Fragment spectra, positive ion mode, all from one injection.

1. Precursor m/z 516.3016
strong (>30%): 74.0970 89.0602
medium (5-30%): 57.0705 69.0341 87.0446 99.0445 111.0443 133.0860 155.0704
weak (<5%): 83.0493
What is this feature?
Best ion formula, uncertain: C22H46NO12+. (p = 0.51). RT 198 s.
Assigned peaks: 57.0705 C4H9+; 69.0341 C4H5O+; 83.0493 C5H7O+; 87.0446 C4H7O2+; 89.0602 C4H9O2+; 99.0445 C5H7O2+; 111.0443 C6H7O2+; 133.0860 C6H13O3+; 155.0704 C8H11O3+

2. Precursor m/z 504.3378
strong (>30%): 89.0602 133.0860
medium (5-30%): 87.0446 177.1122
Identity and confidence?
[M+NH4]+ of C22H46O11; best candidate, uncertain: CCOCCOCCOCCOCCOCCOCCOCCOCCOCCOCCO. Likely class: Organooxygen compounds. (p = 0.64). RT 199 s.
Candidates for C22H46O11 [M+NH4]+, with the chance of each: CCOCCOCCOCCOCCOCCOCCOCCOCCOCCOCCO 64%; OCCOCCOCCOCCOCCCCOCCOCCOCCOCCOCCO 3%; none of these 33%
Assigned peaks: 87.0446 C4H7O2+; 89.0602 C4H9O2+; 133.0860 C6H13O3+; 177.1122 C8H17O4+

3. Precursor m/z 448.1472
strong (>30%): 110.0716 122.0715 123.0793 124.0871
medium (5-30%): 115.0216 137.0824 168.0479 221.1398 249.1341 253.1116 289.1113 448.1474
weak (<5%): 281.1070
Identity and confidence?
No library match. Candidate ion formulas, none certain: C20H26N5O3S2+ 0.39. Small ions: 137.0824 C6H9N4+, 124.0871 C6H10N3+, 122.0715 C6H8N3+, 110.0716 C5H8N3+. Possible markers: 110.0716 (histidine immonium). RT 201 s.

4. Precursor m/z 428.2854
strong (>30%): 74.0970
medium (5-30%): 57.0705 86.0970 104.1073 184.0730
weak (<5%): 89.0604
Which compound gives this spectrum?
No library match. Candidate ion formulas, none certain: C19H42NO9+ 0.78. Assuming C19H42NO9+: fragment formulas: 89.0604 C4H9O2+, 57.0705 C4H9+. RT 201 s.

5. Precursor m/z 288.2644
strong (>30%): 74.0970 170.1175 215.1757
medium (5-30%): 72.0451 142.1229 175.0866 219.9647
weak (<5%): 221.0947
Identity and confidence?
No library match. No confident formula. Small ions: 142.1229 C8H16NO+, 74.0970 C4H12N+, 72.0451 C3H6NO+. RT 202 s.

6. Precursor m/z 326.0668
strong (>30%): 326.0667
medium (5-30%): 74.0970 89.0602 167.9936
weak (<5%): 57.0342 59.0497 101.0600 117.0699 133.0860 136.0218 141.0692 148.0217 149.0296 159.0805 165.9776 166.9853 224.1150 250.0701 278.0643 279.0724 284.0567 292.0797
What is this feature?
Best ion formula, uncertain: C18H16NOS2+. (p = 0.56). RT 204 s.
Assigned peaks: 57.0342 C3H5O+; 59.0497 C3H7O+; 117.0699 C9H9+; 136.0218 C7H6NS+; 148.0217 C8H6NS+; 149.0296 C8H7NS+•; 159.0805 C11H11O+; 165.9776 C7H4NS2+; 167.9936 C7H6NS2+; 250.0701 C16H12NS+ loss of C2H4OS; 278.0643 C17H12NOS+ loss of CH4S; 284.0567 C16H14NS2+ loss of C2H2O; 292.0797 C18H14NOS+ loss of H2S; 326.0667 C18H16NOS2+ precursor

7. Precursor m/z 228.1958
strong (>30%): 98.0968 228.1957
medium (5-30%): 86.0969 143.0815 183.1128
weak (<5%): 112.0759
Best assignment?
C13H26NO2+; most likely C13H25NO2 as [M+H]+. No structure assigned. (p = 0.85). RT 205 s.
Candidates for C13H25NO2 [M+H]+, with the chance of each: hexyl 1-aminocyclohexane-1-carboxylate, CCCCCCOC(=O)C1(N)CCCCC1 10%; hexyl azepane-2-carboxylate, CCCCCCOC(=O)C1CCCCCN1 7%; none of these 83%
Assigned peaks: 86.0969 C5H12N+; 98.0968 C6H12N+; 112.0759 C6H10NO+; 228.1957 C13H26NO2+ precursor

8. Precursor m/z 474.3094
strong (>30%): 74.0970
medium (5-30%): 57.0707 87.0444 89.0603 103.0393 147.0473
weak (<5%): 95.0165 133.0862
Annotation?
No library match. No confident formula. Small ions: 103.0393 C4H7O3+, 89.0603 C4H9O2+, 87.0444 C4H7O2+, 74.0970 C4H12N+. RT 205 s.

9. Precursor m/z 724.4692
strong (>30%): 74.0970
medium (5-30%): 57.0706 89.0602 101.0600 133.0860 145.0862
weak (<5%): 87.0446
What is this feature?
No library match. No confident formula. Small ions: 145.0862 C7H13O3+, 133.0860 C6H13O3+, 101.0600 C5H9O2+, 89.0602 C4H9O2+, 74.0970 C4H12N+, 57.0706 C4H9+. Possible markers: 133.0860 (polyethylene glycol unit), 89.0602 (polyethylene glycol unit). RT 206 s.

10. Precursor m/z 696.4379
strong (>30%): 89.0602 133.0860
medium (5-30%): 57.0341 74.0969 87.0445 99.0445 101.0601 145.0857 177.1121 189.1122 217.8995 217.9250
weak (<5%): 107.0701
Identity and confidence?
[M+NH4]+ of C30H62O16; probably HO-PEG15-OH, OCCOCCOCCOCCOCCOCCOCCOCCOCCOCCOCCOCCOCCOCCOCCO or a near isomer. Likely class: Organooxygen compounds. (p = 0.87). RT 207 s.
Candidates for C30H62O16 [M+NH4]+, with the chance of each: HO-PEG15-OH, OCCOCCOCCOCCOCCOCCOCCOCCOCCOCCOCCOCCOCCOCCOCCO 42%; none of these 58%
Assigned peaks: 57.0341 C3H5O+; 87.0445 C4H7O2+; 89.0602 C4H9O2+; 99.0445 C5H7O2+; 101.0601 C5H9O2+; 107.0701 C4H11O3+; 133.0860 C6H13O3+; 145.0857 C7H13O3+; 177.1121 C8H17O4+; 189.1122 C9H17O4+

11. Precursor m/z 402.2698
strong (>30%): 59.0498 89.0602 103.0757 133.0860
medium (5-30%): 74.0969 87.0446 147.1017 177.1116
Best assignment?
[M+NH4]+ of C17H36O9; best candidate, uncertain: COCCOCCOCCOCCOCCOCCOCCOCCO. Likely class: Organooxygen compounds. (p = 0.70). RT 208 s.
Candidates for C17H36O9 [M+NH4]+, with the chance of each: COCCOCCOCCOCCOCCOCCOCCOCCO 70%; none of these 30%
Assigned peaks: 59.0498 C3H7O+; 87.0446 C4H7O2+; 89.0602 C4H9O2+; 103.0757 C5H11O2+; 133.0860 C6H13O3+; 147.1017 C7H15O3+

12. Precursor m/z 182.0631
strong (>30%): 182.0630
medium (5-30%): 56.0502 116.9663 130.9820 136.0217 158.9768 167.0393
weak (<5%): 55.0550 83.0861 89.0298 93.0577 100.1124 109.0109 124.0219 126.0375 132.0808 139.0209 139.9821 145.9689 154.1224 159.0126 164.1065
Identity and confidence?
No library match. No confident formula. Precursor loses C2H6O to 136.0217. Small ions: 132.0808 C9H10N+, 83.0861 C6H11+. RT 209 s.

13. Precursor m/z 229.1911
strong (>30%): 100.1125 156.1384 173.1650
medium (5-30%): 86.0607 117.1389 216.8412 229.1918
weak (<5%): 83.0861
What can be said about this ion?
[M+H]+ of C12H24N2O2, probably N-[6-(propanoylamino)hexyl]propanamide, CCC(=O)NCCCCCCNC(=O)CC. Likely class: Carboxylic acids and derivatives. (p = 0.74). RT 209 s.
Candidates for C12H24N2O2 [M+H]+, with the chance of each: N-[6-(propanoylamino)hexyl]propanamide, CCC(=O)NCCCCCCNC(=O)CC 74%; none of these 26%
Assigned peaks: 83.0861 C6H11+; 86.0607 C4H8NO+ (*CNC(=O)CC); 100.1125 C6H14N+; 117.1389 C6H17N2+; 156.1384 C9H18NO+ (*CCCCCCNC(=O)CC); 173.1650 C9H21N2O+ (*NCCCCCCNC(=O)CC); 229.1918 C12H25N2O2+ precursor

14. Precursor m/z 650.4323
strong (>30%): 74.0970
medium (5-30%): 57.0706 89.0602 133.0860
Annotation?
Best ion formula, uncertain: C29H64NO14+. (p = 0.61). RT 209 s.
Assigned peaks: 57.0706 C4H9+; 89.0602 C4H9O2+; 133.0860 C6H13O3+

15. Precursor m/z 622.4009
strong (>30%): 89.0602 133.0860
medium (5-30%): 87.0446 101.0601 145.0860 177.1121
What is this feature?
C27H60NO14+; most likely C27H56O14 as [M+NH4]+. No structure assigned. Likely class: Organooxygen compounds. (p = 0.86). RT 210 s.
Candidates for C27H56O14 [M+NH4]+, with the chance of each: COCCOCCOCCOCCOCCOCCOCCOCCOCCOCCOCCOCCOCCO 24%; OCCOCCOCCOCCOCCOCCOCCCOCCOCCOCCOCCOCCOCCO (in silico) 4%; CC(COCCOCCOCCOCCOCCOCCO)OCCOCCOCCOCCOCCOCCO (in silico) 3%; CC(O)COCCOCCOCCOCCOCCOCCOCCOCCOCCOCCOCCOCCO (in silico) 3%; none of these 66%
Assigned peaks: 87.0446 C4H7O2+; 89.0602 C4H9O2+; 101.0601 C5H9O2+; 133.0860 C6H13O3+; 145.0860 C7H13O3+; 177.1121 C8H17O4+

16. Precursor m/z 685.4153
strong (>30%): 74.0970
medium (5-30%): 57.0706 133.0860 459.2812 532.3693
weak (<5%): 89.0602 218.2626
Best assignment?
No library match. No confident formula. Small ions: 133.0860 C6H13O3+, 74.0970 C4H12N+. RT 211 s.

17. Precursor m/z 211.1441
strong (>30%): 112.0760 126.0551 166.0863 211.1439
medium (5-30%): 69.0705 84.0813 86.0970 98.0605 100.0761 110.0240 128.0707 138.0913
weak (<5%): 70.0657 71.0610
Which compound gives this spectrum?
C11H19N2O2+; most likely C11H18N2O2 as [M+H]+. No structure assigned. (p = 0.90). RT 213 s.
Assigned peaks: 69.0705 C5H9+; 70.0657 C4H8N+; 71.0610 C3H7N2+; 84.0813 C5H10N+; 86.0970 C5H12N+; 98.0605 C5H8NO+; 100.0761 C5H10NO+; 110.0240 C5H4NO2+; 112.0760 C6H10NO+ loss of C5H9NO; 126.0551 C6H8NO2+ loss of C5H11N; 128.0707 C6H10NO2+ loss of C5H9N; 138.0913 C8H12NO+ loss of C3H7NO; 166.0863 C9H12NO2+ loss of C2H7N; 211.1439 C11H19N2O2+ precursor

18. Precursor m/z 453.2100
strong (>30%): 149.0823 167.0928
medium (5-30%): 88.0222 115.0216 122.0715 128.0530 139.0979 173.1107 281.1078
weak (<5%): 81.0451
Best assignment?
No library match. No confident formula. Small ions: 167.0928 C7H11N4O+, 149.0823 C7H9N4+, 139.0979 C6H11N4+, 122.0715 C6H8N3+. RT 214 s.

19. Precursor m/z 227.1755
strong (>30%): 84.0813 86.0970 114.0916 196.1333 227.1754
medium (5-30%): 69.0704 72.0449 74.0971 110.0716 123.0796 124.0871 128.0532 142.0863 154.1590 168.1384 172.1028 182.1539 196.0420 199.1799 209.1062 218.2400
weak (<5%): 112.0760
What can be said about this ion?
Best ion formula, uncertain: C12H23N2O2+. (p = 0.83). RT 214 s.
Assigned peaks: 69.0704 C5H9+; 72.0449 C3H6NO+; 74.0971 C4H12N+; 84.0813 C5H10N+; 86.0970 C5H12N+; 114.0916 C6H12NO+; 142.0863 C7H12NO2+ loss of C5H11N; 154.1590 C10H20N+ loss of C2H3NO2; 168.1384 C10H18NO+ loss of C2H5NO; 182.1539 C11H20NO+ loss of CH3NO; 196.1333 C11H18NO2+ loss of CH5N; 227.1754 C12H23N2O2+ precursor

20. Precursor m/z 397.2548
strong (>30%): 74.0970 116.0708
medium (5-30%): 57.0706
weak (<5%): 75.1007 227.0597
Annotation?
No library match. No confident formula. Small ions: 116.0708 C5H10NO2+, 74.0970 C4H12N+. RT 214 s.

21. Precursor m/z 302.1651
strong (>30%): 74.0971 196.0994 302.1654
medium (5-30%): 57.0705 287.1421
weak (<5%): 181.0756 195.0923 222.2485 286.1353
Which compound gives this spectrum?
C20H20N3+; most likely C20H19N3 as [M+H]+. No structure assigned. (p = 0.78). RT 214 s.
Assigned peaks: 57.0705 C4H9+; 74.0971 C4H12N+; 195.0923 C13H11N2+; 196.0994 C13H12N2+•; 286.1353 C19H16N3+ loss of CH4; 287.1421 C19H17N3+•; 302.1654 C20H20N3+ precursor

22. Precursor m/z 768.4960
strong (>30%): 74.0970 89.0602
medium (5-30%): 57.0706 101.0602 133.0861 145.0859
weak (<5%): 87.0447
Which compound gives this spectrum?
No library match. No confident formula. Small ions: 133.0861 C6H13O3+, 101.0602 C5H9O2+, 89.0602 C4H9O2+, 74.0970 C4H12N+. Possible markers: 133.0861 (polyethylene glycol unit), 89.0602 (polyethylene glycol unit). RT 215 s.

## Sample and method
Mass spectrometer: Q Exactive HF
Preparation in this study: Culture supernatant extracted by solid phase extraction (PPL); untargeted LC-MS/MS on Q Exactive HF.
Material: culture supernatant
Extract: solid phase extraction (PPL)
Title: Iron Oxidizing Bacteria Exo-Metabolomics
Accession: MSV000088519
